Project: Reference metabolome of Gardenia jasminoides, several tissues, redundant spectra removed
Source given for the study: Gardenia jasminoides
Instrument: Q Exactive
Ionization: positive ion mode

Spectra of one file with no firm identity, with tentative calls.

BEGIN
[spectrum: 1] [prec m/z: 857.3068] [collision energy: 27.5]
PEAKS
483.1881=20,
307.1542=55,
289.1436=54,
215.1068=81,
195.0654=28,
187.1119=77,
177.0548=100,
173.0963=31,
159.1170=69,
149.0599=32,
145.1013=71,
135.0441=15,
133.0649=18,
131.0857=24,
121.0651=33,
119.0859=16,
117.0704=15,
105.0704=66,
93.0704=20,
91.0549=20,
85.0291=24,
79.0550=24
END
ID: Low-mass fragments fit 159.1170 C12H15+, 145.1013 C11H13+, 131.0857 C10H11+, 121.0651 C8H9O+, 119.0859 C9H11+, 117.0704 C9H9+, 105.0704 C8H9+, 93.0704 C7H9+, 91.0549 C7H7+, 85.0291 C4H5O2+. No confident formula. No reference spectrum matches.

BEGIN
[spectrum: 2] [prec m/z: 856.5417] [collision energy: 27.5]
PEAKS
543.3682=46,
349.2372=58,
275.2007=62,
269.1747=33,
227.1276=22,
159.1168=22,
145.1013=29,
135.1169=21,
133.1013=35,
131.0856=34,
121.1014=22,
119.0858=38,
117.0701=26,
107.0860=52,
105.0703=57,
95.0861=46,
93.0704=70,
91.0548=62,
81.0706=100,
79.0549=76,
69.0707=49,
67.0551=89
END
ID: Low-mass fragments fit 159.1168 C12H15+, 145.1013 C11H13+, 135.1169 C10H15+, 133.1013 C10H13+, 131.0856 C10H11+, 121.1014 C9H13+, 119.0858 C9H11+, 117.0701 C9H9+, 107.0860 C8H11+, 105.0703 C8H9+, 95.0861 C7H11+, 93.0704 C7H9+, 91.0548 C7H7+. No confident formula. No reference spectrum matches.

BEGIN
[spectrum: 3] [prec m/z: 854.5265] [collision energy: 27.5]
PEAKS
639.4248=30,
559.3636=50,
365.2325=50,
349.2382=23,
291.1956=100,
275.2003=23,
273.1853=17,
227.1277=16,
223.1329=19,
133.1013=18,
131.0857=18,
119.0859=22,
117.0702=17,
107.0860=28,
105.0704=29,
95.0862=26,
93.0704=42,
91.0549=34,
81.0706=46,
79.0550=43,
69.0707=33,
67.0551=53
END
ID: Low-mass fragments fit 133.1013 C10H13+, 131.0857 C10H11+, 119.0859 C9H11+, 117.0702 C9H9+, 107.0860 C8H11+, 105.0704 C8H9+, 95.0862 C7H11+, 93.0704 C7H9+, 91.0549 C7H7+. No confident formula. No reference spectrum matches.

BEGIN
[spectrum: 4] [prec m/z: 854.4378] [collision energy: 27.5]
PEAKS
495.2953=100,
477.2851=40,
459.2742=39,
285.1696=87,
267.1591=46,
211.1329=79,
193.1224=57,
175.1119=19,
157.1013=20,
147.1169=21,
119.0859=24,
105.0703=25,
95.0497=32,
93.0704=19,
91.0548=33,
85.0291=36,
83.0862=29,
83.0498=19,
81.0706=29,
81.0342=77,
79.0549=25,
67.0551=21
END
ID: Best ion formula, uncertain: C39H68NO19+. (p = 0.63).
Peak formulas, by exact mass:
  67.0551 = C5H7+
  79.0549 = C6H7+
  81.0342 = C5H5O+
  81.0706 = C6H9+
  83.0498 = C5H7O+
  83.0862 = C6H11+
  85.0291 = C4H5O2+
  91.0548 = C7H7+
  93.0704 = C7H9+
  95.0497 = C6H7O+
  105.0703 = C8H9+
  119.0859 = C9H11+
  147.1169 = C11H15+
  157.1013 = C12H13+
  175.1119 = C12H15O+
  193.1224 = C12H17O2+
  211.1329 = C12H19O3+
  267.1591 = C15H23O4+
  285.1696 = C15H25O5+
  459.2742 = C27H39O6+
  477.2851 = C27H41O7+
  495.2953 = C27H43O8+

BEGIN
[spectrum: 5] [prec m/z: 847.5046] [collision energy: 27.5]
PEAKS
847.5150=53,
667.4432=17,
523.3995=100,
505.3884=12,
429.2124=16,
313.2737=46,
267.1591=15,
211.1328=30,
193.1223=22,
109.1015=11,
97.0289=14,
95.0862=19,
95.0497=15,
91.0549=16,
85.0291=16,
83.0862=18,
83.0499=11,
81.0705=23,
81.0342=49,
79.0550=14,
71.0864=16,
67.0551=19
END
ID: Losses from the precursor: C6H12O6 to 667.4432, C12H20O10 to 523.3995. Low-mass fragments fit 109.1015 C8H13+, 97.0289 C5H5O2+, 95.0862 C7H11+, 95.0497 C6H7O+, 91.0549 C7H7+, 85.0291 C4H5O2+, 83.0862 C6H11+, 81.0705 C6H9+. No confident formula. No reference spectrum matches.

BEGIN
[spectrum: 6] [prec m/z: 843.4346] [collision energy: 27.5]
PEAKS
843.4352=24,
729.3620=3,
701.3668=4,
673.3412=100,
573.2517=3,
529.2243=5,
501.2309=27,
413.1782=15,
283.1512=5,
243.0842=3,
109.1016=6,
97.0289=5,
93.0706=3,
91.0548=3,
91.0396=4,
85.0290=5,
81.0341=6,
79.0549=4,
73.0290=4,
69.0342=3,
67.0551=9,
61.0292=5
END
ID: C40H68NaO17+; most likely C40H68O17 as [M+Na]+. No structure assigned. (p = 0.77).
Peak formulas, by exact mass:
  61.0292 = C2H5O2+
  67.0551 = C5H7+
  81.0341 = C5H5O+
  85.0290 = C4H5O2+
  97.0289 = C5H5O2+
  109.1016 = C8H13+
  413.1782 = C18H30NaO9+
  501.2309 = C22H38NaO11+
  673.3412 = C31H54NaO14+
  843.4352 = C40H68NaO17+ (precursor)

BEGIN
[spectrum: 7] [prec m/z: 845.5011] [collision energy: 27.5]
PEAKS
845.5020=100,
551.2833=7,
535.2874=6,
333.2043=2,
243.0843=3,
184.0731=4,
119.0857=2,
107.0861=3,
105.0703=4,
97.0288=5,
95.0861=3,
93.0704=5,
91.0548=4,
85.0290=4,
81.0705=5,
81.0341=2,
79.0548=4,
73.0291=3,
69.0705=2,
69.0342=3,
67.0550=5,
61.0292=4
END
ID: Low-mass fragments fit 119.0857 C9H11+, 107.0861 C8H11+, 105.0703 C8H9+, 97.0288 C5H5O2+, 95.0861 C7H11+, 93.0704 C7H9+, 91.0548 C7H7+, 85.0290 C4H5O2+, 81.0705 C6H9+, 81.0341 C5H5O+, 79.0548 C6H7+, 69.0705 C5H9+. No confident formula. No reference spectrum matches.

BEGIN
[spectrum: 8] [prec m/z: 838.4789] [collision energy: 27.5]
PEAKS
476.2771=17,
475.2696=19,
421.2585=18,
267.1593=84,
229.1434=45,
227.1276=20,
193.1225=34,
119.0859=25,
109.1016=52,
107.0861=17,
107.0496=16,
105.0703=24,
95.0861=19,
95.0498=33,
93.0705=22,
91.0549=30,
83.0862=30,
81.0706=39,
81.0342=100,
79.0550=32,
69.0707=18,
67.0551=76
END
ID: Low-mass fragments fit 119.0859 C9H11+, 109.1016 C8H13+, 107.0861 C8H11+, 107.0496 C7H7O+, 105.0703 C8H9+, 95.0861 C7H11+, 95.0498 C6H7O+, 93.0705 C7H9+, 91.0549 C7H7+, 83.0862 C6H11+. No confident formula. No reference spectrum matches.

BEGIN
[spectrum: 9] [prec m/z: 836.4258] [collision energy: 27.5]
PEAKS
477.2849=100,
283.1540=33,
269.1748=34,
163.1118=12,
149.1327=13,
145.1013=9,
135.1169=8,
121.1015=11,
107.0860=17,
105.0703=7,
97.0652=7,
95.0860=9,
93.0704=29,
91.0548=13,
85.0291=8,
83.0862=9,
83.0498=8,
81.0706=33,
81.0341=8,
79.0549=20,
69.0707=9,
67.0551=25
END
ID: C39H66NO18+; most likely C39H62O18 as [M+NH4]+. No structure assigned. (p = 0.81).
Peak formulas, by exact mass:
  67.0551 = C5H7+
  69.0707 = C5H9+
  79.0549 = C6H7+
  81.0341 = C5H5O+
  81.0706 = C6H9+
  83.0498 = C5H7O+
  83.0862 = C6H11+
  85.0291 = C4H5O2+
  91.0548 = C7H7+
  93.0704 = C7H9+
  95.0860 = C7H11+
  97.0652 = C6H9O+
  105.0703 = C8H9+
  107.0860 = C8H11+
  121.1015 = C9H13+
  135.1169 = C10H15+
  145.1013 = C11H13+
  149.1327 = C11H17+
  163.1118 = C11H15O+
  269.1748 = C15H25O4+
  283.1540 = C15H23O5+
  477.2849 = C27H41O7+

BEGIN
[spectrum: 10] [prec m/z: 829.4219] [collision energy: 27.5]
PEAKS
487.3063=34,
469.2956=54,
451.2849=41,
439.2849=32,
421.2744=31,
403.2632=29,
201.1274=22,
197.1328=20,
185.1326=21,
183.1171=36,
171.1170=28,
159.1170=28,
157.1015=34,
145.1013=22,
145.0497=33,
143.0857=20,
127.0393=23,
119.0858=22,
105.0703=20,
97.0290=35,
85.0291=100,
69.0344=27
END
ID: C41H65O17+; most likely C41H64O17 as [M+H]+. No structure assigned. (p = 0.84).
Peak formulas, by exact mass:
  69.0344 = C4H5O+
  85.0291 = C4H5O2+
  97.0290 = C5H5O2+
  105.0703 = C8H9+
  119.0858 = C9H11+
  127.0393 = C6H7O3+
  143.0857 = C11H11+
  145.0497 = C6H9O4+
  145.1013 = C11H13+
  157.1015 = C12H13+
  159.1170 = C12H15+
  171.1170 = C13H15+
  183.1171 = C14H15+
  185.1326 = C14H17+
  197.1328 = C15H17+
  201.1274 = C14H17O+
  403.2632 = C28H35O2+
  421.2744 = C28H37O3+
  439.2849 = C28H39O4+
  451.2849 = C29H39O4+
  469.2956 = C29H41O5+
  487.3063 = C29H43O6+

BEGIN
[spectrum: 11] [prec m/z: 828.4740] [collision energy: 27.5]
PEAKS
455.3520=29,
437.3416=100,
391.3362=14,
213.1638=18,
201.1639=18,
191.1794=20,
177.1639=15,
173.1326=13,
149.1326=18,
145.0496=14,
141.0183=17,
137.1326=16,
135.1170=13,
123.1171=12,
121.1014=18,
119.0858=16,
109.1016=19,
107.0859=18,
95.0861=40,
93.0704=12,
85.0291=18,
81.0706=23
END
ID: [M+NH4]+ of C42H66O15; a weak lead is CC1(C)CCC2(C(=O)O)CCC3(C)C(=CCC4C5(C)CCC(OC6OC(CO)C(O)C(O)C6OC6OC(C(=O)OO)C(O)C(O)C6O)C(C)(C)C5CCC43C)C2C1 or something close to it. Likely class: Prenol lipids. (p = 0.52).
Peak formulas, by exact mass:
  81.0706 = C6H9+
  85.0291 = C4H5O2+
  93.0704 = C7H9+
  95.0861 = C7H11+
  107.0859 = C8H11+
  109.1016 = C8H13+
  119.0858 = C9H11+
  121.1014 = C9H13+
  123.1171 = C9H15+
  135.1170 = C10H15+
  137.1326 = C10H17+
  141.0183 = C6H5O4+
  145.0496 = C6H9O4+
  149.1326 = C11H17+
  173.1326 = C13H17+
  177.1639 = C13H21+
  191.1794 = C14H23+
  201.1639 = C15H21+
  213.1638 = C16H21+
  391.3362 = C29H43+
  437.3416 = C30H45O2+
  455.3520 = C30H47O3+

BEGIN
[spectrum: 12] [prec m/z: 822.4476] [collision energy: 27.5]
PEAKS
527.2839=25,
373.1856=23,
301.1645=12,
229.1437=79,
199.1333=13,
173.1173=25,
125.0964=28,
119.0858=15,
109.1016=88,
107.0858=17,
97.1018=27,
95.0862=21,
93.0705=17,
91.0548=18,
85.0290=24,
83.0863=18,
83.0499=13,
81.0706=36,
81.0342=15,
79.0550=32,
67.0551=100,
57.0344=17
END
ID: Low-mass fragments fit 173.1173 C9H17O3+, 125.0964 C8H13O+, 119.0858 C9H11+, 109.1016 C8H13+, 107.0858 C8H11+, 97.1018 C7H13+, 95.0862 C7H11+, 93.0705 C7H9+, 91.0548 C7H7+, 85.0290 C4H5O2+, 81.0706 C6H9+, 81.0342 C5H5O+. No confident formula. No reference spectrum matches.

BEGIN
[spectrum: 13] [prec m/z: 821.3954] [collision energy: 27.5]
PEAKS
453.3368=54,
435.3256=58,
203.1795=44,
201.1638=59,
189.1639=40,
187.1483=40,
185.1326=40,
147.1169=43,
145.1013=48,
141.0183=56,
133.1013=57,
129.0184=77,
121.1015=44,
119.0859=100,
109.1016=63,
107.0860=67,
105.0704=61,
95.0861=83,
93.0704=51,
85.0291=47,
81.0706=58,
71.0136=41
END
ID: C42H61O16+; most likely C42H60O16 as [M+H]+. No structure assigned. Likely class: Prenol lipids. (p = 0.84).
Peak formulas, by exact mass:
  71.0136 = C3H3O2+
  81.0706 = C6H9+
  85.0291 = C4H5O2+
  93.0704 = C7H9+
  95.0861 = C7H11+
  105.0704 = C8H9+
  107.0860 = C8H11+
  109.1016 = C8H13+
  119.0859 = C9H11+
  121.1015 = C9H13+
  129.0184 = C5H5O4+
  133.1013 = C10H13+
  141.0183 = C6H5O4+
  145.1013 = C11H13+
  147.1169 = C11H15+
  185.1326 = C14H17+
  187.1483 = C14H19+
  189.1639 = C14H21+
  201.1638 = C15H21+
  203.1795 = C15H23+
  435.3256 = C30H43O2+
  453.3368 = C30H45O3+

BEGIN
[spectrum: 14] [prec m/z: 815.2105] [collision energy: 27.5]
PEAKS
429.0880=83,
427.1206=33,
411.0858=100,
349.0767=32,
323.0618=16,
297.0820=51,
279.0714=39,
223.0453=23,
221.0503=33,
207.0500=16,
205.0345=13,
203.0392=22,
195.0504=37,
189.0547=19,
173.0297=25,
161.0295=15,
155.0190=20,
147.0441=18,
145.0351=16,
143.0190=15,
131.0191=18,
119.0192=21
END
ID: No confident formula. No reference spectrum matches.

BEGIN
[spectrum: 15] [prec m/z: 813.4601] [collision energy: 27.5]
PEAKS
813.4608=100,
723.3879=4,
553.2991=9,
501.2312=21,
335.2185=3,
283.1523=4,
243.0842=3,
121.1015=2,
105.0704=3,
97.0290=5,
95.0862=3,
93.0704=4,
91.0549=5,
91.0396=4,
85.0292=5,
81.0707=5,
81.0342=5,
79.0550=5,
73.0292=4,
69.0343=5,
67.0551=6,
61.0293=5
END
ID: Low-mass fragments fit 121.1015 C9H13+, 105.0704 C8H9+, 97.0290 C5H5O2+, 95.0862 C7H11+, 93.0704 C7H9+, 91.0549 C7H7+, 91.0396 C3H7O3+, 81.0342 C5H5O+. No confident formula. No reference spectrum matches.

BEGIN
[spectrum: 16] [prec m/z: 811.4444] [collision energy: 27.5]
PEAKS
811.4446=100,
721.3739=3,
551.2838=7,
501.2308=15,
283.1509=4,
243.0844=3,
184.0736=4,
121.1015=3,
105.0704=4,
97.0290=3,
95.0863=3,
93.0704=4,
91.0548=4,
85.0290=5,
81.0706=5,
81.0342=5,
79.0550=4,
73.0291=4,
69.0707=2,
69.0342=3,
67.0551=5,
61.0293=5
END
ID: Best ion formula, uncertain: C40H68NaO15+. (p = 0.56).
Peak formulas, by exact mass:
  61.0293 = C2H5O2+
  67.0551 = C5H7+
  69.0342 = C4H5O+
  69.0707 = C5H9+
  73.0291 = C3H5O2+
  79.0550 = C6H7+
  81.0342 = C5H5O+
  81.0706 = C6H9+
  85.0290 = C4H5O2+
  91.0548 = C7H7+
  93.0704 = C7H9+
  95.0863 = C7H11+
  97.0290 = C5H5O2+
  105.0704 = C8H9+
  121.1015 = C9H13+
  184.0736 = C9H12O4+•
  243.0844 = C9H16NaO6+
  501.2308 = C22H38NaO11+
  551.2838 = C27H44NaO10+
  811.4446 = C40H68NaO15+ (precursor)

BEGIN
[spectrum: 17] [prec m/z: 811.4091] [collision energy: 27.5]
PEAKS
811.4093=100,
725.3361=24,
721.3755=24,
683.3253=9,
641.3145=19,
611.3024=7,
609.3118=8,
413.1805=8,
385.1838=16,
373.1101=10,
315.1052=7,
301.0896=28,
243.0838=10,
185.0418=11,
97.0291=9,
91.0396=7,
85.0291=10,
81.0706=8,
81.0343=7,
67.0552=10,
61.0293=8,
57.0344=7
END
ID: Low-mass fragments fit 97.0291 C5H5O2+, 91.0396 C3H7O3+, 85.0291 C4H5O2+, 81.0706 C6H9+. No confident formula. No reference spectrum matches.

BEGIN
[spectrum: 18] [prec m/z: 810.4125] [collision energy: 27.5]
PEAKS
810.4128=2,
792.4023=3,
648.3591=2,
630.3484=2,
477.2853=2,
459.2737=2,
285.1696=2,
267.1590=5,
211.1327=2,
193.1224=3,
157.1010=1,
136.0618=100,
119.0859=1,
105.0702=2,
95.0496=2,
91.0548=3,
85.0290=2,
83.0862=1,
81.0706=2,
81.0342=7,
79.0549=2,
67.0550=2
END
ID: Low-mass fragments fit 136.0618 C5H6N5+, 81.0342 C5H5O+. No confident formula. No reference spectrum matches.

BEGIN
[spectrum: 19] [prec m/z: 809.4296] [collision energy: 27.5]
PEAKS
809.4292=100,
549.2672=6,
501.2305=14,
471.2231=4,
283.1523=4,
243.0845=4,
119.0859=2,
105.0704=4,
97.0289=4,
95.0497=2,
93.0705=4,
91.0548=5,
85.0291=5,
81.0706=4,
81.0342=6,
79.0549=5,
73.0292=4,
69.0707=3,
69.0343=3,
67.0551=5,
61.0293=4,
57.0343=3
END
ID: Low-mass fragments fit 119.0859 C9H11+, 105.0704 C8H9+, 97.0289 C5H5O2+, 95.0497 C6H7O+, 93.0705 C7H9+, 91.0548 C7H7+, 85.0291 C4H5O2+. No confident formula. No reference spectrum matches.

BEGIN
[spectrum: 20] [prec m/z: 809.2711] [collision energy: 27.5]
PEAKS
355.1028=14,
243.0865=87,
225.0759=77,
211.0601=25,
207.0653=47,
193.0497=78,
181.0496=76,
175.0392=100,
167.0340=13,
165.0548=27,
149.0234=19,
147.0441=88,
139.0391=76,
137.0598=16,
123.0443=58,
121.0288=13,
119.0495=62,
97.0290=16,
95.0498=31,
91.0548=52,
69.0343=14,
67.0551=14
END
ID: Best ion formula, uncertain: C34H49O22+. (p = 0.79).
Peak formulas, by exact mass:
  67.0551 = C5H7+
  69.0343 = C4H5O+
  91.0548 = C7H7+
  95.0498 = C6H7O+
  97.0290 = C5H5O2+
  119.0495 = C8H7O+
  121.0288 = C7H5O2+
  123.0443 = C7H7O2+
  137.0598 = C8H9O2+
  139.0391 = C7H7O3+
  147.0441 = C9H7O2+
  149.0234 = C8H5O3+
  165.0548 = C9H9O3+
  167.0340 = C8H7O4+
  175.0392 = C10H7O3+
  181.0496 = C9H9O4+
  193.0497 = C10H9O4+
  207.0653 = C11H11O4+
  211.0601 = C10H11O5+
  225.0759 = C11H13O5+
  243.0865 = C11H15O6+
  355.1028 = C16H19O9+

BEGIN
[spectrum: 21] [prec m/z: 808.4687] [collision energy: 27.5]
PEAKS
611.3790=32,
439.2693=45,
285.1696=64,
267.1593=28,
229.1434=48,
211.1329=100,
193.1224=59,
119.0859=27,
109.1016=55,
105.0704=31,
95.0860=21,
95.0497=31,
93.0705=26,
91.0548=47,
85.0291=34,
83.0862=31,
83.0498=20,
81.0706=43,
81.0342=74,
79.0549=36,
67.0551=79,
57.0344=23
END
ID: Best ion formula, uncertain: C39H70NO16+. (p = 0.56).
Peak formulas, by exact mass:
  57.0344 = C3H5O+
  67.0551 = C5H7+
  79.0549 = C6H7+
  81.0342 = C5H5O+
  81.0706 = C6H9+
  83.0498 = C5H7O+
  83.0862 = C6H11+
  85.0291 = C4H5O2+
  91.0548 = C7H7+
  93.0705 = C7H9+
  95.0497 = C6H7O+
  95.0860 = C7H11+
  105.0704 = C8H9+
  109.1016 = C8H13+
  119.0859 = C9H11+
  193.1224 = C12H17O2+
  211.1329 = C12H19O3+
  229.1434 = C12H21O4+
  267.1593 = C15H23O4+
  285.1696 = C15H25O5+
  439.2693 = C24H39O7+
  611.3790 = C33H55O10+

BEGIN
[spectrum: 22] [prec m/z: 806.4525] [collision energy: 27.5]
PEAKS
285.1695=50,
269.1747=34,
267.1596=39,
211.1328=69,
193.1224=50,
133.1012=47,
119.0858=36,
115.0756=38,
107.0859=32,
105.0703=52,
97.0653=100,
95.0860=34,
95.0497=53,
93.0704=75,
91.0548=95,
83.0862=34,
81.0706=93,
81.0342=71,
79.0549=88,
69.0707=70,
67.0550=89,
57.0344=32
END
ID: Best ion formula, uncertain: C39H68NO16+. (p = 0.77).
Peak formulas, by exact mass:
  57.0344 = C3H5O+
  67.0550 = C5H7+
  69.0707 = C5H9+
  79.0549 = C6H7+
  81.0342 = C5H5O+
  81.0706 = C6H9+
  83.0862 = C6H11+
  91.0548 = C7H7+
  93.0704 = C7H9+
  95.0497 = C6H7O+
  95.0860 = C7H11+
  97.0653 = C6H9O+
  105.0703 = C8H9+
  107.0859 = C8H11+
  115.0756 = C6H11O2+
  119.0858 = C9H11+
  133.1012 = C10H13+
  193.1224 = C12H17O2+
  211.1328 = C12H19O3+
  267.1596 = C15H23O4+
  269.1747 = C15H25O4+
  285.1695 = C15H25O5+
